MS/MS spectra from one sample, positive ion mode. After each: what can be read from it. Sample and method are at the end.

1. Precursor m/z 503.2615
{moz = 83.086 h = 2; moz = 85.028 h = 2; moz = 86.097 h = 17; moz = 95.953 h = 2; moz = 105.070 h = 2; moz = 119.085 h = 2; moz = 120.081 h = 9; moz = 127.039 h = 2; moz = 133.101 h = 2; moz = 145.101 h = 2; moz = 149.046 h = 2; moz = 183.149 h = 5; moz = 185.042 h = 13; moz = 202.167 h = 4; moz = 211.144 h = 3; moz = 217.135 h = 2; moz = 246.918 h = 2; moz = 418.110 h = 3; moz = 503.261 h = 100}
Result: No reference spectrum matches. No formula scored well. By mass alone: 145.101 C11H13+, 133.101 C10H13+, 120.081 C8H10N+, 119.085 C9H11+, 105.070 C8H9+, 86.097 C5H12N+, 85.028 C4H5O2+, 83.086 C6H11+. tR 3.5 min.

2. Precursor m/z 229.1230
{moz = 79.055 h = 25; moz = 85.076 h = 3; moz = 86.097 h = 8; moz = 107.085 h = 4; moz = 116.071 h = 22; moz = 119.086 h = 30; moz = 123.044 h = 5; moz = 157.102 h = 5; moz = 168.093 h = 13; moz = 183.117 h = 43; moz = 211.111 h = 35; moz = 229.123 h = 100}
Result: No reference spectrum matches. No formula scored well. Mass differences fit CH2O2 to 183.117. By mass alone: 157.102 C12H13+, 119.086 C9H11+, 107.085 C8H11+, 86.097 C5H12N+, 85.076 C4H9N2+, 79.055 C6H7+. tR 3.7 min.

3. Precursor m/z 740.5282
{moz = 79.054 h = 5 ion = C6H7+; moz = 81.070 h = 24 ion = C6H9+; moz = 83.086 h = 4; moz = 84.021 h = 4; moz = 86.097 h = 14 ion = C5H12N+; moz = 89.087 h = 4; moz = 93.070 h = 5 ion = C7H9+; moz = 95.086 h = 32 ion = C7H11+; moz = 107.086 h = 7 ion = C8H11+; moz = 109.101 h = 6 ion = C8H13+; moz = 117.848 h = 3; moz = 119.086 h = 4 ion = C9H11+; moz = 123.117 h = 4 ion = C9H15+; moz = 133.101 h = 5 ion = C10H13+; moz = 147.117 h = 5 ion = C11H15+; moz = 185.130 h = 4; moz = 221.128 h = 4; moz = 264.204 h = 4; moz = 275.732 h = 4; moz = 416.430 h = 4; moz = 599.503 h = 100 ion = C39H67O4+; moz = 715.934 h = 4}
Result: Ion formula probably C41H75NO8P+. Likely class: Glycerophospholipids. Estimated probability 0.57. tR 3.7 min.

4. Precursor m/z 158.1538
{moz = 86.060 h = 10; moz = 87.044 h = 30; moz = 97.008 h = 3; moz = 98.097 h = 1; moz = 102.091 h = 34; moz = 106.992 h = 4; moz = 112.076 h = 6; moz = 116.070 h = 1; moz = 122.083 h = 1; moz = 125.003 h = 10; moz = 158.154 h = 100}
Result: Ion C9H20NO+, likely [M+H]+ of C9H19NO; structure open. tR 4.0 min.

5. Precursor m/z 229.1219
{moz = 81.034 h = 33 ion = C5H5O+; moz = 81.070 h = 14 ion = C6H9+; moz = 83.086 h = 29 ion = C6H11+; moz = 91.054 h = 26 ion = C7H7+; moz = 95.049 h = 25 ion = C6H7O+; moz = 95.085 h = 10 ion = C7H11+; moz = 96.089 h = 9; moz = 105.070 h = 17 ion = C8H9+; moz = 107.086 h = 19 ion = C8H11+; moz = 109.101 h = 35 ion = C8H13+; moz = 110.105 h = 10; moz = 111.080 h = 17 ion = C7H11O+; moz = 116.071 h = 29; moz = 119.086 h = 9 ion = C9H11+; moz = 129.070 h = 11 ion = C10H9+; moz = 131.085 h = 10 ion = C10H11+; moz = 133.101 h = 11 ion = C10H13+; moz = 135.044 h = 100 ion = C8H7O2+; moz = 143.085 h = 26 ion = C11H11+; moz = 147.117 h = 18 ion = C11H15+; moz = 149.060 h = 52 ion = C9H9O2+; moz = 157.101 h = 24 ion = C12H13+; moz = 175.112 h = 22 ion = C12H15O+; moz = 176.152 h = 18; moz = 187.076 h = 23 ion = C12H11O2+; moz = 193.122 h = 90; moz = 211.133 h = 68; moz = 229.123 h = 81 ion = C15H17O2+ (precursor)}
Result: Ion formula probably C15H17O2+. Estimated probability 0.84. tR 4.1 min.

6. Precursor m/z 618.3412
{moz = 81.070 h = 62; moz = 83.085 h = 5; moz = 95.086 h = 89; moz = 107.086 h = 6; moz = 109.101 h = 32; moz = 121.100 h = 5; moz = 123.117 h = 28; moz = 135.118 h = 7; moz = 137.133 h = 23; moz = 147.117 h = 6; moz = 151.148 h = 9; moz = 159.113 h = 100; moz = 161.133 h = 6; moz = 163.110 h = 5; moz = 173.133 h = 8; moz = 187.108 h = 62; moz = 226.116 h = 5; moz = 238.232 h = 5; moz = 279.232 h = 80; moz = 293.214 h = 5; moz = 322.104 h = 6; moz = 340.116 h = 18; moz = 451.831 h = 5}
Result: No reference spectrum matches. No formula scored well. By mass alone: 173.133 C13H17+, 161.133 C12H17+, 151.148 C11H19+, 147.117 C11H15+, 137.133 C10H17+, 135.118 C10H15+, 123.117 C9H15+, 109.101 C8H13+, 107.086 C8H11+, 95.086 C7H11+, 81.070 C6H9+. tR 4.2 min.

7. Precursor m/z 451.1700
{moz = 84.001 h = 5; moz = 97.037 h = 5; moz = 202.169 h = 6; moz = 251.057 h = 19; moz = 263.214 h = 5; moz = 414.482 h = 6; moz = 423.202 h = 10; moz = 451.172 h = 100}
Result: Ion formula probably C24H28NaO7+. Another ion of the same compound would help confirm this. tR 4.4 min.

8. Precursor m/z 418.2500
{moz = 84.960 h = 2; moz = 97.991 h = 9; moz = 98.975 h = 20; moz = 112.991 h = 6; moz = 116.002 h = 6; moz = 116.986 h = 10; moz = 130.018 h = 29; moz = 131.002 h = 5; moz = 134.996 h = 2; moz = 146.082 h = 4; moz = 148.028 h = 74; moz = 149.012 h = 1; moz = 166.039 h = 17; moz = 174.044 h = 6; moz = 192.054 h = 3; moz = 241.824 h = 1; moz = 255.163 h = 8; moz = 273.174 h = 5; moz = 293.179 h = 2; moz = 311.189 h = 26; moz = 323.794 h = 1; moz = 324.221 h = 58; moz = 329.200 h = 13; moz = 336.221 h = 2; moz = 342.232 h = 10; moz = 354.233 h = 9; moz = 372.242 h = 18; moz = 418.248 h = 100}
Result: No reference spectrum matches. No formula scored well. Mass differences fit CH2O2 + H2O to 354.233. By mass alone: 146.082 C6H12NO3+. tR 4.5 min.

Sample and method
Sample origin: Zea mays, Bacillus subtilis
MS platform: Q-Exactive
Preparation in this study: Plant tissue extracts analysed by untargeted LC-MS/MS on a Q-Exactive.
Time: time point T4
Material: seed
Dataset: Corn Time Laps II
